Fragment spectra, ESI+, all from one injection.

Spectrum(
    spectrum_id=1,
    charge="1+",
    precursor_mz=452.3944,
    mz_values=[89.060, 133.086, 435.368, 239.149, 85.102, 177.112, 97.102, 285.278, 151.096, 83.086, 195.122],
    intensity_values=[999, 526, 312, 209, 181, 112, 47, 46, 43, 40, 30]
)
[M+NH4]+ of C24H50O6; a weak lead is CCCCCCCCCCCCCCOCCOCCOCCOCCOCCO or something close to it. Class: Organooxygen compounds. (p = 0.54). It comes off at 445 s.
Assigned peaks: 435.368 = C24H51O6+ (NH3 lost) | 239.149 = C10H23O6+ | 151.096 = C6H15O4+ | 97.102 = C7H13+ | 85.102 = C6H13+
Structure candidates for C24H50O6 [M+NH4]+, most likely first: CCCCCCCCCCCCCCOCCOCCOCCOCCOCCO: 54% | not listed: 46%

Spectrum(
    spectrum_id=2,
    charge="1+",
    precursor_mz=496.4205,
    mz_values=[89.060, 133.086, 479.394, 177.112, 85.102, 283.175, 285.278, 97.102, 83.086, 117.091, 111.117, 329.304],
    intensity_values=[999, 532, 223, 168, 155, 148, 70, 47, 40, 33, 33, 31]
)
[M+NH4]+ of C26H54O7; a weak lead is 3,6,9,12,15,18-Hexaoxadotriacontan-1-ol, CCCCCCCCCCCCCCOCCOCCOCCOCCOCCOCCO or something close to it. Class: Organooxygen compounds. (p = 0.59). It comes off at 444 s.
Assigned peaks: 479.394 = C26H55O7+ (NH3 lost) | 283.175 = C12H27O7+ | 97.102 = C7H13+ | 85.102 = C6H13+
Structure candidates for C26H54O7 [M+NH4]+, most likely first: 3,6,9,12,15,18-Hexaoxadotriacontan-1-ol, CCCCCCCCCCCCCCOCCOCCOCCOCCOCCOCCO: 59% | not listed: 41%

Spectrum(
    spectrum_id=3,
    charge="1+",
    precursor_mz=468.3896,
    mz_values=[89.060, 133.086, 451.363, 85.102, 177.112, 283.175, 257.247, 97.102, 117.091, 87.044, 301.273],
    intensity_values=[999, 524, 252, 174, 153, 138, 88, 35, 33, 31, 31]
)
C24H54NO7+; most likely C24H50O7 as [M+NH4]+. No structure assigned. Class: Organooxygen compounds. (p = 0.82). It comes off at 428 s.
Assigned peaks: 451.363 = C24H51O7+ (NH3 lost) | 283.175 = C12H27O7+ (C12H27N lost) | 257.247 = C16H33O2+ | 85.102 = C6H13+
Structure candidates for C24H50O7 [M+NH4]+, most likely first: Hexaethylene glycol monododecyl ether, CCCCCCCCCCCCOCCOCCOCCOCCOCCOCCO: 38% | CCCCCCCCCCC(C)OCCOCCOCCOCCOCCOCCO (in silico): 5% | not listed: 57%

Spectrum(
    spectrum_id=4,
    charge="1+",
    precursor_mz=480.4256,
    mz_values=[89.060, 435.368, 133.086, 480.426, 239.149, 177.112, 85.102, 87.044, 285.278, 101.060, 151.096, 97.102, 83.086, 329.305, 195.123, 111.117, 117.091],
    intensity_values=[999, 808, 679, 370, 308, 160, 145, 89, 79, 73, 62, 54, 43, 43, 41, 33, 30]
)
[M+NH4]+ of C26H54O6; a weak lead is 2-[2-[2-[2-(2-hexadecoxyethoxy)ethoxy]ethoxy]ethoxy]ethanol, CCCCCCCCCCCCCCCCOCCOCCOCCOCCOCCO or something close to it. (p = 0.57). It comes off at 440 s.
Assigned peaks: 480.426 = C26H58NO6+ (precursor) | 435.368 = C24H51O6+ (C2H7N lost) | 239.149 = C10H23O6+ | 195.123 = C8H19O5+ | 151.096 = C6H15O4+ | 101.060 = C5H9O2+ | 97.102 = C7H13+ | 87.044 = C4H7O2+ | 85.102 = C6H13+ | 83.086 = C6H11+
Structure candidates for C26H54O6 [M+NH4]+, most likely first: 2-[2-[2-[2-(2-hexadecoxyethoxy)ethoxy]ethoxy]ethoxy]ethanol, CCCCCCCCCCCCCCCCOCCOCCOCCOCCOCCO: 57% | not listed: 43%

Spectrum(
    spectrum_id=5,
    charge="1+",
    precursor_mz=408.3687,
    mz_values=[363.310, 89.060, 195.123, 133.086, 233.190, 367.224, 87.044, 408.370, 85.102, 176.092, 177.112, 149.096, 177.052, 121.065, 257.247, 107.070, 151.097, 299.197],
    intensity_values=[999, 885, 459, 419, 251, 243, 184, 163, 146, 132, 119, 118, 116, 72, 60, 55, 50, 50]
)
C22H50NO5+; most likely C22H46O5 as [M+NH4]+. No structure assigned. (p = 0.77). It comes off at 427 s.
Assigned peaks: 408.370 = C22H50NO5+ (precursor) | 363.310 = C20H43O5+ (C2H7N lost) | 195.123 = C8H19O5+ | 151.097 = C6H15O4+ | 149.096 = C10H13O+ | 121.065 = C8H9O+ | 107.070 = C4H11O3+ | 87.044 = C4H7O2+ | 85.102 = C6H13+
Structure candidates for C22H46O5 [M+NH4]+, most likely first: 2-[2-[2-(2-tetradecoxyethoxy)ethoxy]ethoxy]ethanol, CCCCCCCCCCCCCCOCCOCCOCCOCCO: 52% | not listed: 48%

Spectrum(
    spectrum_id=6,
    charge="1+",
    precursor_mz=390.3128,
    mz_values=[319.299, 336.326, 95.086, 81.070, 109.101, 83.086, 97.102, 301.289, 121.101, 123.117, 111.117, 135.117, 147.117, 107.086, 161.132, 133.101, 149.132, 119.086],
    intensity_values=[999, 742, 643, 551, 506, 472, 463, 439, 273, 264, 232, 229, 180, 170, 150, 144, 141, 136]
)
Low-mass fragments fit 161.132 C12H17+, 149.132 C11H17+, 147.117 C11H15+, 135.117 C10H15+, 133.101 C10H13+, 123.117 C9H15+, 121.101 C9H13+, 119.086 C9H11+, 111.117 C8H15+, 109.101 C8H13+, 107.086 C8H11+, 97.102 C7H13+, 95.086 C7H11+, 83.086 C6H11+, 81.070 C6H9+. No formula scored well. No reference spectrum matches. It comes off at 428 s.

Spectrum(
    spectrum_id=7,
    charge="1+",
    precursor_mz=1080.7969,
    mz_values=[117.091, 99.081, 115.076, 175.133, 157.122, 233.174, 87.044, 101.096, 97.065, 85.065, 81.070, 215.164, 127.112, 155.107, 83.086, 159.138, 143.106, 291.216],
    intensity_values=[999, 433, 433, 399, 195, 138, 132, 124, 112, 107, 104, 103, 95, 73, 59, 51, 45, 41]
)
Tentatively CC(O)COC(C)COC(C)COC(C)COC(C)COC(C)COC(C)COC(C)COC(C)COC(C)COC(C)COC(C)COC(C)COC(C)COC(C)COC(C)COC(C)COC(C)CO (C54H110O19, [M+NH4]+). Class: Organooxygen compounds. (p = 0.63). It comes off at 427 s.
Assigned peaks: 291.216 = C15H31O5+ | 233.174 = C12H25O4+ | 215.164 = C12H23O3+ | 175.133 = C9H19O3+ | 159.138 = C9H19O2+ | 157.122 = C9H17O2+ | 155.107 = C9H15O2+ | 143.106 = C8H15O2+ | 127.112 = C8H15O+ | 117.091 = C6H13O2+ | 115.076 = C6H11O2+ | 101.096 = C6H13O+ | 99.081 = C6H11O+ | 97.065 = C6H9O+ | 87.044 = C4H7O2+ | 85.065 = C5H9O+ | 83.086 = C6H11+ | 81.070 = C6H9+
Structure candidates for C54H110O19 [M+NH4]+, most likely first: CC(O)COC(C)COC(C)COC(C)COC(C)COC(C)COC(C)COC(C)COC(C)COC(C)COC(C)COC(C)COC(C)COC(C)COC(C)COC(C)COC(C)COC(C)CO: 63% | not listed: 37%

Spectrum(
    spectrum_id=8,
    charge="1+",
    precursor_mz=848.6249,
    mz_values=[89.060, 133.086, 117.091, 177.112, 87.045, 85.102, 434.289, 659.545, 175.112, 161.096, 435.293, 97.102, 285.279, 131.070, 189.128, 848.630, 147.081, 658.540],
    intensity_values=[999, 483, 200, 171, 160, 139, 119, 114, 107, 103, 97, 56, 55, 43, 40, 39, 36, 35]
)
Low-mass fragments fit 133.086 C6H13O3+, 117.091 C6H13O2+, 97.102 C7H13+, 89.060 C4H9O2+, 87.045 C4H7O2+, 85.102 C6H13+. Possible markers: 133.086 (polyethylene glycol unit), 89.060 (polyethylene glycol unit). No formula scored well. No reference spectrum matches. It comes off at 433 s.

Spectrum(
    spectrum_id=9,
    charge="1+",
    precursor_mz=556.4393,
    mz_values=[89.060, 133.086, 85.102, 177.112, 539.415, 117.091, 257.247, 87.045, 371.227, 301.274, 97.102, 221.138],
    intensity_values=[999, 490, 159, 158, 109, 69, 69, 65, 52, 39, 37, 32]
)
[M+NH4]+ of C28H58O9; a weak lead is Octaethylene glycol monododecyl ether, CCCCCCCCCCCCOCCOCCOCCOCCOCCOCCOCCOCCO or something close to it. Class: Organooxygen compounds. (p = 0.58). It comes off at 425 s.
Assigned peaks: 539.415 = C28H59O9+ (NH3 lost) | 371.227 = C16H35O9+ (C12H27N lost) | 257.247 = C16H33O2+ | 177.112 = C8H17O4+ | 133.086 = C6H13O3+ | 117.091 = C6H13O2+ | 89.060 = C4H9O2+ | 87.045 = C4H7O2+ | 85.102 = C6H13+
Structure candidates for C28H58O9 [M+NH4]+, most likely first: Octaethylene glycol monododecyl ether, CCCCCCCCCCCCOCCOCCOCCOCCOCCOCCOCCOCCO: 58% | not listed: 42%

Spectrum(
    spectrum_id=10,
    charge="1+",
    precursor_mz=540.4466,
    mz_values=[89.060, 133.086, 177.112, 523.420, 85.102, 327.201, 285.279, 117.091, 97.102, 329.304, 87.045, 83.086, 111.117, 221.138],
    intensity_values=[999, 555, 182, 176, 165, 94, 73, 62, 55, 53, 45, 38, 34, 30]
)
[M+NH4]+ of C28H58O8; a weak lead is CCCCCCCCCCCCCCOCCOCCOCCOCCOCCOCCOCCO or something close to it. Class: Organooxygen compounds. (p = 0.53). It comes off at 443 s.
Assigned peaks: 523.420 = C28H59O8+ (NH3 lost) | 327.201 = C14H31O8+ | 285.279 = C18H37O2+ | 117.091 = C6H13O2+ | 97.102 = C7H13+ | 87.045 = C4H7O2+ | 85.102 = C6H13+
Structure candidates for C28H58O8 [M+NH4]+, most likely first: CCCCCCCCCCCCCCOCCOCCOCCOCCOCCOCCOCCO: 53% | not listed: 47%

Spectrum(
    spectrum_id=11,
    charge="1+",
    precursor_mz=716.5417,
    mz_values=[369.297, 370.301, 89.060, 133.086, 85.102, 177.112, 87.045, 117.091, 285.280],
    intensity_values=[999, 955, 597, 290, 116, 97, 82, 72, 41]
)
Low-mass fragments fit 133.086 C6H13O3+, 117.091 C6H13O2+, 89.060 C4H9O2+, 87.045 C4H7O2+, 85.102 C6H13+. Possible markers: 133.086 (polyethylene glycol unit), 89.060 (polyethylene glycol unit). No formula scored well. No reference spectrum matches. It comes off at 439 s.

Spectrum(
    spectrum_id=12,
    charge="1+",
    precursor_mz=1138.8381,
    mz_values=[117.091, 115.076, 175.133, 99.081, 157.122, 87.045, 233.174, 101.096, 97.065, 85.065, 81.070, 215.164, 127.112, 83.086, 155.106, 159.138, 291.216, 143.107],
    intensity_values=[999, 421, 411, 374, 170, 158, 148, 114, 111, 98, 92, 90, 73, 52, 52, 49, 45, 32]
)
Tentatively CC(O)COC(C)COC(C)COC(C)COC(C)COC(C)COC(C)COC(C)COC(C)COC(C)COC(C)COC(C)COC(C)COC(C)COC(C)COC(C)COC(C)COC(C)COC(C)CO (C57H116O20, [M+NH4]+). (p = 0.60). It comes off at 435 s.
Assigned peaks: 291.216 = C15H31O5+ | 233.174 = C12H25O4+ | 215.164 = C12H23O3+ | 175.133 = C9H19O3+ | 159.138 = C9H19O2+ | 157.122 = C9H17O2+ | 155.106 = C9H15O2+ | 127.112 = C8H15O+ | 117.091 = C6H13O2+ | 115.076 = C6H11O2+ | 101.096 = C6H13O+ | 99.081 = C6H11O+ | 97.065 = C6H9O+ | 87.045 = C4H7O2+ | 85.065 = C5H9O+ | 83.086 = C6H11+ | 81.070 = C6H9+
Structure candidates for C57H116O20 [M+NH4]+, most likely first: CC(O)COC(C)COC(C)COC(C)COC(C)COC(C)COC(C)COC(C)COC(C)COC(C)COC(C)COC(C)COC(C)COC(C)COC(C)COC(C)COC(C)COC(C)COC(C)CO: 60% | not listed: 40%

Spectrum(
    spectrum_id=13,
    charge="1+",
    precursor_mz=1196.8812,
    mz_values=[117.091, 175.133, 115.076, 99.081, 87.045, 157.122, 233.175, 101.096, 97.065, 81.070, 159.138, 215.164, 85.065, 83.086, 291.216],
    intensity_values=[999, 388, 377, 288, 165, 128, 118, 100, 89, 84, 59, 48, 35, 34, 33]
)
Tentatively CC(O)COC(C)COC(C)COC(C)COC(C)COC(C)COC(C)COC(C)COC(C)COC(C)COC(C)COC(C)COC(C)COC(C)COC(C)COC(C)COC(C)COC(C)COC(C)COC(C)CO (C60H122O21, [M+NH4]+). (p = 0.66). It comes off at 438 s.
Assigned peaks: 233.175 = C12H25O4+ | 215.164 = C12H23O3+ | 175.133 = C9H19O3+ | 159.138 = C9H19O2+ | 157.122 = C9H17O2+ | 117.091 = C6H13O2+ | 115.076 = C6H11O2+ | 101.096 = C6H13O+ | 99.081 = C6H11O+ | 97.065 = C6H9O+ | 87.045 = C4H7O2+ | 81.070 = C6H9+
Structure candidates for C60H122O21 [M+NH4]+, most likely first: CC(O)COC(C)COC(C)COC(C)COC(C)COC(C)COC(C)COC(C)COC(C)COC(C)COC(C)COC(C)COC(C)COC(C)COC(C)COC(C)COC(C)COC(C)COC(C)COC(C)CO: 66% | not listed: 34%

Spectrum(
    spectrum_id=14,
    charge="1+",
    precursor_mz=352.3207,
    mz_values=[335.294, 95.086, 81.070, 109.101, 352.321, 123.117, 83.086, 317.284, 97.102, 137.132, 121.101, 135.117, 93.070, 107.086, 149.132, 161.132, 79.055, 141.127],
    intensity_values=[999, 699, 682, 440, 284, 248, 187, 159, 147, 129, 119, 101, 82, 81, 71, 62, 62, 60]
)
Tentatively the lipid FA 22:3 (C22H38O2, [M+NH4]+). (p = 0.55). It comes off at 425 s.
Assigned peaks: 352.321 = C22H42NO2+ (precursor) | 335.294 = C22H39O2+ (NH3 lost) | 317.284 = C22H37O+ (H2O + NH3 lost) | 161.132 = C12H17+ (C10H25NO2 lost) | 149.132 = C11H17+ | 141.127 = C9H17O+ | 137.132 = C10H17+ | 135.117 = C10H15+ | 123.117 = C9H15+ | 121.101 = C9H13+ | 109.101 = C8H13+ | 107.086 = C8H11+ | 97.102 = C7H13+ | 95.086 = C7H11+ | 93.070 = C7H9+ | 83.086 = C6H11+ | 81.070 = C6H9+ | 79.055 = C6H7+

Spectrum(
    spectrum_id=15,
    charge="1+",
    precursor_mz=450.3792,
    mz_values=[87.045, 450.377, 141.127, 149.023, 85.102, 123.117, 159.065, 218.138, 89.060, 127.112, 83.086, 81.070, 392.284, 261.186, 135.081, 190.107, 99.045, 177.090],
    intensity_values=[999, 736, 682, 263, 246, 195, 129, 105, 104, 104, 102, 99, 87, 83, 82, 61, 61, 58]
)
Tentative composition C24H52NO6+. This ion alone may not settle the call. (p = 0.54). It comes off at 434 s.
Assigned peaks: 450.377 = C24H52NO6+ (precursor) | 218.138 = C10H20NO4+ | 190.107 = C8H16NO4+ | 177.090 = C11H13O2+ | 159.065 = C7H11O4+ | 141.127 = C9H17O+ | 135.081 = C9H11O+ | 127.112 = C8H15O+ | 123.117 = C9H15+ | 99.045 = C5H7O2+ | 87.045 = C4H7O2+ | 85.102 = C6H13+ | 83.086 = C6H11+ | 81.070 = C6H9+

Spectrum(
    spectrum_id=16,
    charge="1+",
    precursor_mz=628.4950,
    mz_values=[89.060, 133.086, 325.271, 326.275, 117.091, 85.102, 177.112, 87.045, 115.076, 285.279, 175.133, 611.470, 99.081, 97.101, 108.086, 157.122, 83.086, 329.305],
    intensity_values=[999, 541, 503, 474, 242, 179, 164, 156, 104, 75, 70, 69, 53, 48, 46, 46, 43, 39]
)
Low-mass fragments fit 133.086 C6H13O3+, 117.091 C6H13O2+, 115.076 C6H11O2+, 99.081 C6H11O+, 89.060 C4H9O2+, 87.045 C4H7O2+, 85.102 C6H13+. Possible markers: 133.086 (polyethylene glycol unit), 89.060 (polyethylene glycol unit). No formula scored well. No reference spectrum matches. It comes off at 441 s.

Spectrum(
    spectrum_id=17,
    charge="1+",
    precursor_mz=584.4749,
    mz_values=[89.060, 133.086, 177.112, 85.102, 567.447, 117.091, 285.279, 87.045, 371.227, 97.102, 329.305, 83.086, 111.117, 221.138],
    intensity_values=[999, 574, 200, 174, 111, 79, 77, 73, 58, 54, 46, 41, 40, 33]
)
[M+NH4]+ of C30H62O9; a weak lead is CCCCCCCCCCCCCCOCCOCCOCCOCCOCCOCCOCCOCCO or something close to it. (p = 0.65). It comes off at 441 s.
Assigned peaks: 567.447 = C30H63O9+ (NH3 lost) | 371.227 = C16H35O9+ | 285.279 = C18H37O2+ | 177.112 = C8H17O4+ | 133.086 = C6H13O3+ | 117.091 = C6H13O2+ | 111.117 = C8H15+ | 97.102 = C7H13+ | 89.060 = C4H9O2+ | 87.045 = C4H7O2+ | 85.102 = C6H13+ | 83.086 = C6H11+
Structure candidates for C30H62O9 [M+NH4]+, most likely first: CCCCCCCCCCCCCCOCCOCCOCCOCCOCCOCCOCCOCCO: 65% | not listed: 35%

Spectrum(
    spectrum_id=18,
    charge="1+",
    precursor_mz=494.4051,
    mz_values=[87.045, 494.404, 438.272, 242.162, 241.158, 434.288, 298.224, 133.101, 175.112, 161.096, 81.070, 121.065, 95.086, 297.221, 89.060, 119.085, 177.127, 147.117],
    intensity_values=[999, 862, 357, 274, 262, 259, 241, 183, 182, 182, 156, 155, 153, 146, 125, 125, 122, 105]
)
C26H56NO7+; most likely C26H52O7 as [M+NH4]+. No structure assigned. This scan alone may not settle the call. (p = 0.72). It comes off at 433 s.
Assigned peaks: 494.404 = C26H56NO7+ (precursor) | 241.158 = C17H21O+ | 177.127 = C12H17O+ | 175.112 = C12H15O+ | 161.096 = C11H13O+ | 147.117 = C11H15+ | 133.101 = C10H13+ | 121.065 = C8H9O+ | 119.085 = C9H11+ | 95.086 = C7H11+ | 87.045 = C4H7O2+ | 81.070 = C6H9+

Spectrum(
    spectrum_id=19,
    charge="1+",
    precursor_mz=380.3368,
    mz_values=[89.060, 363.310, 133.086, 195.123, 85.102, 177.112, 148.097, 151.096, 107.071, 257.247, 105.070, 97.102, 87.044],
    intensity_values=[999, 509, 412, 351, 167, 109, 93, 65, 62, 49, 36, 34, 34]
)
[M+NH4]+ of C20H42O5; probably 3,6,9,12-Tetraoxatetracosan-1-ol, CCCCCCCCCCCCOCCOCCOCCOCCO or a near isomer. Class: Organooxygen compounds. (p = 0.73). It comes off at 430 s.
Assigned peaks: 363.310 = C20H43O5+ (NH3 lost) | 195.123 = C8H19O5+ (C12H27N lost) | 151.096 = C6H15O4+ | 107.071 = C4H11O3+ | 85.102 = C6H13+
Structure candidates for C20H42O5 [M+NH4]+, most likely first: 3,6,9,12-Tetraoxatetracosan-1-ol, CCCCCCCCCCCCOCCOCCOCCOCCO: 73% | 2-[2-[2-[2-(3-methylundecoxy)ethoxy]ethoxy]ethoxy]ethanol, CCCCCCCCC(C)CCOCCOCCOCCOCCO: 6% | not listed: 21%

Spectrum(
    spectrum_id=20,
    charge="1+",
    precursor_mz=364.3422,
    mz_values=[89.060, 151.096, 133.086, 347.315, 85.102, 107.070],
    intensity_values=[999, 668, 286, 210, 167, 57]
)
[M+NH4]+ of C20H42O4; a weak lead is 2-[2-(2-tetradecoxyethoxy)ethoxy]ethanol, CCCCCCCCCCCCCCOCCOCCOCCO or something close to it. Class: Organooxygen compounds. (p = 0.61). It comes off at 437 s.
Assigned peaks: 347.315 = C20H43O4+ (NH3 lost) | 151.096 = C6H15O4+ | 107.070 = C4H11O3+ | 85.102 = C6H13+
Structure candidates for C20H42O4 [M+NH4]+, most likely first: 2-[2-(2-tetradecoxyethoxy)ethoxy]ethanol, CCCCCCCCCCCCCCOCCOCCOCCO: 61% | not listed: 39%

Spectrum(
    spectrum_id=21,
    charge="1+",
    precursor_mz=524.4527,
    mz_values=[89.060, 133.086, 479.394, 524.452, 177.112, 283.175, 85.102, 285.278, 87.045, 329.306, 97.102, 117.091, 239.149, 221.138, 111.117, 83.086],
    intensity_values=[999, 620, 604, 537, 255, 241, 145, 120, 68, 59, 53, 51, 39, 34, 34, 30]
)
[M+NH4]+ of C28H58O7; a weak lead is CCCCCCCCCCCCCCCCOCCOCCOCCOCCOCCOCCO or something close to it. (p = 0.50). It comes off at 438 s.
Assigned peaks: 524.452 = C28H62NO7+ (precursor) | 479.394 = C26H55O7+ (C2H7N lost) | 285.278 = C18H37O2+ | 283.175 = C12H27O7+ | 117.091 = C6H13O2+ | 97.102 = C7H13+ | 87.045 = C4H7O2+ | 85.102 = C6H13+
Structure candidates for C28H58O7 [M+NH4]+, most likely first: CCCCCCCCCCCCCCCCOCCOCCOCCOCCOCCOCCO: 50% | not listed: 50%

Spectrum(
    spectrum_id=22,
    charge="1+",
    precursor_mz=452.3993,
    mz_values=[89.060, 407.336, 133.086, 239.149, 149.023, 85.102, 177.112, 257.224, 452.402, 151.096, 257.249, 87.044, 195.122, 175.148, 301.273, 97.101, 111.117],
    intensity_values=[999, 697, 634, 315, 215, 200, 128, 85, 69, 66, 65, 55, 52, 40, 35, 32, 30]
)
Low-mass fragments fit 151.096 C6H15O4+, 133.086 C6H13O3+, 89.060 C4H9O2+, 87.044 C4H7O2+, 85.102 C6H13+. Possible markers: 133.086 (polyethylene glycol unit), 89.060 (polyethylene glycol unit). No formula scored well. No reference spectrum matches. It comes off at 428 s.

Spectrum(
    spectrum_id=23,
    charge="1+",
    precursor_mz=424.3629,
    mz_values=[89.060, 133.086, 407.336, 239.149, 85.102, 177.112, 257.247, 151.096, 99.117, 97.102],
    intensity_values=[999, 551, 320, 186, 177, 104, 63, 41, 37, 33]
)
[M+NH4]+ of C22H46O6; a weak lead is Laureth-5, CCCCCCCCCCCCOCCOCCOCCOCCOCCO or something close to it. Class: Organooxygen compounds. (p = 0.68). It comes off at 424 s.
Assigned peaks: 407.336 = C22H47O6+ (NH3 lost) | 239.149 = C10H23O6+ (C12H27N lost) | 151.096 = C6H15O4+ | 85.102 = C6H13+
Structure candidates for C22H46O6 [M+NH4]+, most likely first: Laureth-5, CCCCCCCCCCCCOCCOCCOCCOCCOCCO: 68% | not listed: 32%

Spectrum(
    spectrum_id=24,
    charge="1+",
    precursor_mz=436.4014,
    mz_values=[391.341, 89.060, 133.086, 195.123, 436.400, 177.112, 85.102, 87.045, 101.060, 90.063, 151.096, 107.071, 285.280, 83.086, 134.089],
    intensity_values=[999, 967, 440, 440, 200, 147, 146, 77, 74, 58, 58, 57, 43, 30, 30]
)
C24H54NO5+; most likely C24H50O5 as [M+NH4]+. No structure assigned. (p = 0.82). It comes off at 440 s.
Assigned peaks: 436.400 = C24H54NO5+ (precursor) | 391.341 = C22H47O5+ (C2H7N lost) | 195.123 = C8H19O5+ | 151.096 = C6H15O4+ | 107.071 = C4H11O3+ | 101.060 = C5H9O2+ | 87.045 = C4H7O2+ | 85.102 = C6H13+
Structure candidates for C24H50O5 [M+NH4]+, most likely first: 2-[2-[2-(2-hexadecoxyethoxy)ethoxy]ethoxy]ethanol, CCCCCCCCCCCCCCCCOCCOCCOCCOCCO: 50% | not listed: 50%

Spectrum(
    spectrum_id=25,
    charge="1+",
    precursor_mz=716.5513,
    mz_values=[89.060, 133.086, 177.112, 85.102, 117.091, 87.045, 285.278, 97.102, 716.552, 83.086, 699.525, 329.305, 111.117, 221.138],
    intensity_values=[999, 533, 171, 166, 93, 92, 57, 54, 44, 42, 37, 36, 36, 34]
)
[M+NH4]+ of C36H74O12; a weak lead is CCCCCCCCCCCCCCOCCOCCOCCOCCOCCOCCOCCOCCOCCOCCOCCO or something close to it. (p = 0.69). It comes off at 433 s.
Assigned peaks: 716.552 = C36H78NO12+ (precursor) | 285.278 = C18H37O2+ | 177.112 = C8H17O4+ | 133.086 = C6H13O3+ | 117.091 = C6H13O2+ | 97.102 = C7H13+ | 89.060 = C4H9O2+ | 87.045 = C4H7O2+ | 85.102 = C6H13+ | 83.086 = C6H11+
Structure candidates for C36H74O12 [M+NH4]+, most likely first: CCCCCCCCCCCCCCOCCOCCOCCOCCOCCOCCOCCOCCOCCOCCOCCO: 69% | not listed: 31%

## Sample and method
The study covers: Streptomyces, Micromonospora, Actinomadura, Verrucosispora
Mass spectrometer: Q Exactive
Sample metadata: method: Q Exactive, C18, positive mode; time: 7 days; strain: PTE-016; medium: medium A1; extract: ethyl acetate; material: bacterial culture crude extract
Data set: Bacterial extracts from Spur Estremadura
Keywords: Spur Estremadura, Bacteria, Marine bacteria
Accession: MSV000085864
